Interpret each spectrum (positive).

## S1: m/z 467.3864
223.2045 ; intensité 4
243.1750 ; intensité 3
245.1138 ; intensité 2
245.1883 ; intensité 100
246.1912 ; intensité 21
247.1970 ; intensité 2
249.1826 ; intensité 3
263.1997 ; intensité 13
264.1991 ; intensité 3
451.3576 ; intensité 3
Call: Ion formula probably C30H52NaO2+. Confidence 0.85. Retention 8.4 min.
Assigned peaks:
245.1883 C15H26NaO+

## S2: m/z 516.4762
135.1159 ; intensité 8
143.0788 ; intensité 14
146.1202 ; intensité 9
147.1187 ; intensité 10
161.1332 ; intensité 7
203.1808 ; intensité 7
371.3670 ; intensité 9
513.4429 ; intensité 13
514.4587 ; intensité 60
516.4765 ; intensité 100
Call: Ranked ion formulas (unconfirmed): C34H62NO2+ (49% of fragment height). Under C34H62NO2+: main product ions: 371.3670 C27H47+, 203.1808 C15H23+, 161.1332 C12H17+, 135.1159 C10H15+. Retention 10.0 min.

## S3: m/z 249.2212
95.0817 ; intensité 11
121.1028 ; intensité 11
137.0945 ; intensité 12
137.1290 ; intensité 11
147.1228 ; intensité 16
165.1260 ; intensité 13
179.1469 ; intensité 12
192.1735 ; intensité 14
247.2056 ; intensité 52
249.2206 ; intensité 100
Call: Ion formula probably C17H29O+. Retention 8.8 min.

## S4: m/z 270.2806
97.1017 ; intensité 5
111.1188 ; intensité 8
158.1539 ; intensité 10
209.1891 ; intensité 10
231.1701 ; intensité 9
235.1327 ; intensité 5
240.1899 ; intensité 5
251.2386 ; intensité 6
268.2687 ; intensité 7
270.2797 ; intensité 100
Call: The ion is C17H36NO+. A better scan would help confirm this. Retention 8.3 min.

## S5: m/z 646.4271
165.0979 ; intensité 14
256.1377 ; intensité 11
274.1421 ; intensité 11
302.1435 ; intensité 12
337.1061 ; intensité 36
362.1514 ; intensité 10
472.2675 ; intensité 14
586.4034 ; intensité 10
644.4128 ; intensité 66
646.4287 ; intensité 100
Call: Ion formula probably C35H61NNaO8+. A better scan would help confirm this. Confidence 0.69. Retention 10.2 min.
Assigned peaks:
646.4287 C35H61NNaO8+ precursor
472.2675 C25H39NNaO6+ (C10H22O2 lost)
256.1377 C9H22NO7+

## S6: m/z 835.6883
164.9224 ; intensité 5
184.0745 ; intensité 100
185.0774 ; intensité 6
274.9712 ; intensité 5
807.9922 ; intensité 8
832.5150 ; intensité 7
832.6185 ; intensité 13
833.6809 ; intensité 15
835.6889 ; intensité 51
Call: Ion formula probably C46H96N2O8P+. Likely class: Glycerophospholipids. Confidence 0.82. Retention 9.4 min.
Assigned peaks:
835.6889 C46H96N2O8P+ precursor
184.0745 C5H15NO4P+

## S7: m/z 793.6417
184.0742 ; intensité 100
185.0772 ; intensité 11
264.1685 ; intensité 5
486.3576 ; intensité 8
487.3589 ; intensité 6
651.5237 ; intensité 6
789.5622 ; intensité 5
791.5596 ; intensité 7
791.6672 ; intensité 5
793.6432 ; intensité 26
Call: Ion formula probably C43H90N2O8P+. Confidence 0.77. Retention 10.6 min.
Assigned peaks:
793.6432 C43H90N2O8P+ precursor
486.3576 C23H53NO7P+
184.0742 C5H15NO4P+

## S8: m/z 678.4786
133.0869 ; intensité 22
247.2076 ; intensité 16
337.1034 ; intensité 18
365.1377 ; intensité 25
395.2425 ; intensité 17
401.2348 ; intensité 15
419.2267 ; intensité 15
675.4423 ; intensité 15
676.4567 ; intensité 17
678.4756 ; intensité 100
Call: Ion formula probably C35H68NO11+. Retention 8.1 min.

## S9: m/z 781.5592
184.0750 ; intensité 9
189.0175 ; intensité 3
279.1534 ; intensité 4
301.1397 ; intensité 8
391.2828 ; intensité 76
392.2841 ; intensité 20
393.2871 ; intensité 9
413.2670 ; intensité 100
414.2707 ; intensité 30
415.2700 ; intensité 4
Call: The ion is C44H79NO8P+. Likely class: Glycerophospholipids. What was isolated is the M+1 isotope of that ion. Confidence 0.92. Retention 10.5 min.

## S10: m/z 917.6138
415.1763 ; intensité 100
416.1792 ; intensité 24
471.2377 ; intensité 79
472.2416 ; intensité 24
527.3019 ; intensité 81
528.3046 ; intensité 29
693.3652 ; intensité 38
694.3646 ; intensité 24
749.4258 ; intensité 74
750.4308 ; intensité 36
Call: Tentatively CC(C)(C)c1cc(CCC(=O)OCC(CO)(COC(=O)CCc2cc(C(C)(C)C)c(O)c(C(C)(C)C)c2)COC(=O)CCc2cc(C(C)(C)C)c(O)c(C(C)(C)C)c2)cc(C(C)(C)C)c1O (C56H84O10, [M+H]+). Confidence 0.66. Retention 10.8 min.
Possible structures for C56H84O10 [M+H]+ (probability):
CC(C)(C)c1cc(CCC(=O)OCC(CO)(COC(=O)CCc2cc(C(C)(C)C)c(O)c(C(C)(C)C)c2)COC(=O)CCc2cc(C(C)(C)C)c(O)c(C(C)(C)C)c2)cc(C(C)(C)C)c1O, p=0.66
something else, p=0.34
Assigned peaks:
749.4258 C44H61O10+ (C12H24 lost)
693.3652 C40H53O10+
527.3019 C31H43O7+
471.2377 C27H35O7+
415.1763 C23H27O7+

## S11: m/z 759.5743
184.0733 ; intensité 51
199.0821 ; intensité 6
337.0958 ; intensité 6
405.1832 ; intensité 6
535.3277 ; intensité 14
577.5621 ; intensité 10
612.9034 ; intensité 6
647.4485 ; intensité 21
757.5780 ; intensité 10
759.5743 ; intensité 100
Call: Likely the lipid PC 34:2 (C42H80NO8P, [M+H]+). What was isolated is the M+1 isotope of that ion. Confidence 0.81. Retention 10.0 min.

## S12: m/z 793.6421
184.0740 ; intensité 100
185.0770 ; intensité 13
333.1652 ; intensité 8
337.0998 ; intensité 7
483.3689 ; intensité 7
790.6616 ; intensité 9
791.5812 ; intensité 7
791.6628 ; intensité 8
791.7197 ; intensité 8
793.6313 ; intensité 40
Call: Ion formula probably C43H90N2O8P+. Confidence 0.77. Retention 9.4 min.
Assigned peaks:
184.0740 C5H15NO4P+

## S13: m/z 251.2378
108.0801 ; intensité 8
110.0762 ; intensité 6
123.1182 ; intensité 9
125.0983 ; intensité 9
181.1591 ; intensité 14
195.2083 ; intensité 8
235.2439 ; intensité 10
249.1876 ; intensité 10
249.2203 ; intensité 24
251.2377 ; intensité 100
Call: Ion formula probably C17H31O+. Retention 9.8 min.

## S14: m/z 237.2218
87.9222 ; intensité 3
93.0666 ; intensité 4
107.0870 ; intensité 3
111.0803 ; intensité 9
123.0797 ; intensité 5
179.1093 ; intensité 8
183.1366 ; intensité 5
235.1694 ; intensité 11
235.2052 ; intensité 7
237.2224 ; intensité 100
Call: Ion formula probably C16H29O+. Retention 9.5 min.

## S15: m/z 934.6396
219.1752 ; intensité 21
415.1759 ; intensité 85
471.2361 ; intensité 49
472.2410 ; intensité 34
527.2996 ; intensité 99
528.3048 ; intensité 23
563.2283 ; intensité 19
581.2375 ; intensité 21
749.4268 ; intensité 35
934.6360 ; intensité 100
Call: Tentatively CC(C)(C)c1cc(CCC(=O)OCC(CO)(COC(=O)CCc2cc(C(C)(C)C)c(O)c(C(C)(C)C)c2)COC(=O)CCc2cc(C(C)(C)C)c(O)c(C(C)(C)C)c2)cc(C(C)(C)C)c1O or a related isomer (C56H84O10, [M+NH4]+). This ion alone may not settle the call. Confidence 0.51. Retention 10.8 min.
Assigned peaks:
934.6360 C56H88NO10+ precursor
749.4268 C44H61O10+ (C12H27N lost)
581.2375 C32H37O10+
527.2996 C31H43O7+
415.1759 C23H27O7+
219.1752 C15H23O+

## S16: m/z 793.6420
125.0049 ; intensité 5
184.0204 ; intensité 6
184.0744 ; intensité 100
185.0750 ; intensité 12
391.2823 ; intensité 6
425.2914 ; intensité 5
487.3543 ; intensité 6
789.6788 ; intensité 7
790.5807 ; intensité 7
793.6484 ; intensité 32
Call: Likely formula C43H86NO8P ([M+NH4]+, ion C43H90N2O8P+). Likely class: Glycerophospholipids. Confidence 0.87. Retention 10.5 min.
Assigned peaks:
793.6484 C43H90N2O8P+ precursor
487.3543 C22H52N2O7P+
184.0744 C5H15NO4P+

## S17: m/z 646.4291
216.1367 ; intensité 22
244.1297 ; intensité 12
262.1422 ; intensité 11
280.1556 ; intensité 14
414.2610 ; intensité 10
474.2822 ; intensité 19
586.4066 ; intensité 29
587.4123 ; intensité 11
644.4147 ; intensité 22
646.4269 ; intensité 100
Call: Ion formula probably C35H61NNaO8+. A better scan would help confirm this. Confidence 0.74. Retention 10.3 min.
Assigned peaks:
646.4269 C35H61NNaO8+ precursor
586.4066 C33H57NNaO6+ (C2H4O2 lost)
474.2822 C25H41NNaO6+ (C10H20O2 lost)
414.2610 C23H37NNaO4+
280.1556 C15H22NO4+
244.1297 C13H19NNaO2+
216.1367 C12H19NNaO+

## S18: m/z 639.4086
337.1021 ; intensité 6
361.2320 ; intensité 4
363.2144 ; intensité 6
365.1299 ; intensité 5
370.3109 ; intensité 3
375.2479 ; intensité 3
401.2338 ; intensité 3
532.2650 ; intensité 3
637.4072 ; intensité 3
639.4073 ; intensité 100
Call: Ion formula probably C33H60NaO10+. This ion alone may not settle the call. Retention 8.0 min.

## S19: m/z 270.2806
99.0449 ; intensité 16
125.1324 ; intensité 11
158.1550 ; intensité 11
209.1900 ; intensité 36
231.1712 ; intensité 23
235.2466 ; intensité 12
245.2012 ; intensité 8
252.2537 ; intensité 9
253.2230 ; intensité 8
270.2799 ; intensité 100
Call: Ion formula probably C17H36NO+. A better scan would help confirm this. Retention 8.2 min.

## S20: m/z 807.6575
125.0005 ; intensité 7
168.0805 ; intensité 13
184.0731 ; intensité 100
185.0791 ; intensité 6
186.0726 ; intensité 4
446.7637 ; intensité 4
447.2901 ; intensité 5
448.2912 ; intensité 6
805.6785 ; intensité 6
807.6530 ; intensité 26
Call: Likely formula C44H88NO8P ([M+NH4]+, ion C44H92N2O8P+). Confidence 0.80. Retention 9.9 min.
Assigned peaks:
807.6530 C44H92N2O8P+ precursor
184.0731 C5H15NO4P+
168.0805 C12H10N+
125.0005 C2H6O4P+

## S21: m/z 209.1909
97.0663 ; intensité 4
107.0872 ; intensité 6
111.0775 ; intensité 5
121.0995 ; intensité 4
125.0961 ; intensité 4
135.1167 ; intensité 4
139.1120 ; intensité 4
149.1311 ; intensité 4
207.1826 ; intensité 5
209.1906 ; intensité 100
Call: Ion formula probably C14H25O+. Retention 8.4 min.

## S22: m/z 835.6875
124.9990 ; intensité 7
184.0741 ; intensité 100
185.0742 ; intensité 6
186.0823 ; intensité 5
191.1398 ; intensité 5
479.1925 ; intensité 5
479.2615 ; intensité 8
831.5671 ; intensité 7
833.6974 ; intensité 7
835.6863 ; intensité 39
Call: Likely formula C46H95N2O8P ([M+H]+, ion C46H96N2O8P+). Confidence 0.87. Retention 9.9 min.
Assigned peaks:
835.6863 C46H96N2O8P+ precursor
191.1398 C8H19N2O3+
184.0741 C5H15NO4P+

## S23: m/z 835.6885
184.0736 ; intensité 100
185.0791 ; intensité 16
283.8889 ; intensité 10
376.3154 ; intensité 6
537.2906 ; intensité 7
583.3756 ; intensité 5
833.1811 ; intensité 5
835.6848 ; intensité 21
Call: Ion formula probably C46H96N2O8P+. Likely class: Glycerophospholipids. Confidence 0.82. Retention 9.3 min.
Assigned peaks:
835.6848 C46H96N2O8P+ precursor
184.0736 C5H15NO4P+

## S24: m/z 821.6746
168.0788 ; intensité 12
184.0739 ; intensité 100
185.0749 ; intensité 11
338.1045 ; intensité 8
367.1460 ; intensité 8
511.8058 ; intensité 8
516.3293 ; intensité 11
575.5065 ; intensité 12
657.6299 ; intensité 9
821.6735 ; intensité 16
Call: Ion formula probably C45H94N2O8P+. Confidence 0.62. Retention 9.5 min.
Assigned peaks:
821.6735 C45H94N2O8P+ precursor
184.0739 C5H15NO4P+
168.0788 C5H15NO3P+

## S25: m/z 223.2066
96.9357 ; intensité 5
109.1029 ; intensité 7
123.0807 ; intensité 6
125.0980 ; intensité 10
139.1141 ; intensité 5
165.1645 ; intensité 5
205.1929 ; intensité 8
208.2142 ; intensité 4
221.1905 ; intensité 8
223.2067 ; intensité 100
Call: Likely formula C15H26O ([M+H]+, ion C15H27O+). Retention 9.2 min.

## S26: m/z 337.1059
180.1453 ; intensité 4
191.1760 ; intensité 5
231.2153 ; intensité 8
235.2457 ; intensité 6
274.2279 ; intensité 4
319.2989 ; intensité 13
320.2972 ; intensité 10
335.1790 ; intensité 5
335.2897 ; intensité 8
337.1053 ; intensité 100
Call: Ion formula probably C20H17O5+. May be an in-source fragment. Retention 10.0 min.

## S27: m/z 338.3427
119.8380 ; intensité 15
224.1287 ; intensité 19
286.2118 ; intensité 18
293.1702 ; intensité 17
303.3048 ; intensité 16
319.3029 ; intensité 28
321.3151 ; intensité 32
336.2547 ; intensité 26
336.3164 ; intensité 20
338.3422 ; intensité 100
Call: The ion is C22H44NO+. A better scan would help confirm this. Retention 9.1 min.

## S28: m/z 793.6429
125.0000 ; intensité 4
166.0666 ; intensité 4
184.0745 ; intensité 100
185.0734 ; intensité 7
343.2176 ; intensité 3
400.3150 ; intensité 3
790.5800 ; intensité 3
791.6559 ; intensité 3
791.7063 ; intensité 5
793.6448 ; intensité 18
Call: Likely formula C43H86NO8P ([M+NH4]+, ion C43H90N2O8P+). Likely class: Glycerophospholipids. Confidence 0.89. Retention 10.0 min.
Assigned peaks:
793.6448 C43H90N2O8P+ precursor
184.0745 C5H15NO4P+
125.0000 C2H6O4P+

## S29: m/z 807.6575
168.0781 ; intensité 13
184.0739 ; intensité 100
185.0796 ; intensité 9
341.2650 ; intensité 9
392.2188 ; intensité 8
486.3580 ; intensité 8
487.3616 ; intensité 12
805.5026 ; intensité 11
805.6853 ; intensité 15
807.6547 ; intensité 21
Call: Ion formula probably C44H92N2O8P+. Likely class: Glycerophospholipids. Confidence 0.81. Retention 10.6 min.
Assigned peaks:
807.6547 C44H92N2O8P+ precursor
486.3580 C23H53NO7P+
392.2188 C18H35NO6P+
184.0739 C5H15NO4P+
168.0781 C5H15NO3P+

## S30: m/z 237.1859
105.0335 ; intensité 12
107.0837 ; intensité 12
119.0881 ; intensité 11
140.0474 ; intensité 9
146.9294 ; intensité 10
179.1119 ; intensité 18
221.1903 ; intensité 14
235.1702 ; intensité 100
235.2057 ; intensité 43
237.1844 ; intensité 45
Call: Ion formula probably C15H25O2+. Retention 7.9 min.

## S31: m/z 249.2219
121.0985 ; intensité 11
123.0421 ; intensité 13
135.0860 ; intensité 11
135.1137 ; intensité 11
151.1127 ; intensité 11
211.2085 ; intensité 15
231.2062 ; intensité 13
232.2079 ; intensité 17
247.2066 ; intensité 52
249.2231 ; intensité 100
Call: Ion formula probably C17H29O+. Retention 8.8 min.

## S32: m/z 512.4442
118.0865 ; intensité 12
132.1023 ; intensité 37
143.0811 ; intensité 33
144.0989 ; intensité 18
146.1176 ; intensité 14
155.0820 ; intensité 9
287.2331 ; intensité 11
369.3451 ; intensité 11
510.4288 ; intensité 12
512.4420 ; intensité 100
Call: Fragments with one fitting formula: 118.0865 C5H12NO2+. Retention 9.8 min.

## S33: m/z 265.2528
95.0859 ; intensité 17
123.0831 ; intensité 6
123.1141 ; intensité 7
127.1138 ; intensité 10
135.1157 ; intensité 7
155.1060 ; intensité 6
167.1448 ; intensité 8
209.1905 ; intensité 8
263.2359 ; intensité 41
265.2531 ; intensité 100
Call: Ion formula probably C18H33O+. Retention 9.5 min.

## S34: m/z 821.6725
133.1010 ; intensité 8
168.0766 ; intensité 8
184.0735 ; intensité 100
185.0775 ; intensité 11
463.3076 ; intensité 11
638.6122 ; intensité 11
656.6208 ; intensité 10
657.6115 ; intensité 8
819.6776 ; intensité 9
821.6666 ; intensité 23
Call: Ion formula probably C45H94N2O8P+. Confidence 0.62. Retention 10.1 min.
Assigned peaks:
821.6666 C45H94N2O8P+ precursor
656.6208 C40H82NO5+ (C5H12NO3P lost)
638.6122 C40H80NO4+ (C5H14NO4P lost)
184.0735 C5H15NO4P+
133.1010 C10H13+

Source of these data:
Source: Tunicata
Mass spectrometer: Bruker Maxis qTOF
Preparation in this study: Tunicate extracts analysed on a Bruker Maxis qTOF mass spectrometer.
Sample: material: tunicate extract; method: Bruker Maxis qTOF; setting: South Africa marine collection
Study: South African Tunicate Collection
Keywords: Tunicates
